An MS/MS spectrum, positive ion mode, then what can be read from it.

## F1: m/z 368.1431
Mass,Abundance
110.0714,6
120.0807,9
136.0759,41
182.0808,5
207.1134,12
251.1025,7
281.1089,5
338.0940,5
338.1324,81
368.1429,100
Tentative composition C14H23N3NaO7+. Another ion of the same compound would help confirm this. Confidence 0.85. RT = 0.6 min.
Assigned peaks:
368.1429: precursor
338.1324: C13H21N3NaO6+ (loss of CH2O)
251.1025: C12H15N2O4+
207.1134: C11H15N2O2+
182.0808: C9H12NO3+
136.0759: C8H10NO+
120.0807: C8H10N+
110.0714: C5H8N3+

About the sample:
Organism or sample type: Bacillus subtilis
Instrument: Q Exactive
Title: Bacillus-Fungus interaction IV
Keywords: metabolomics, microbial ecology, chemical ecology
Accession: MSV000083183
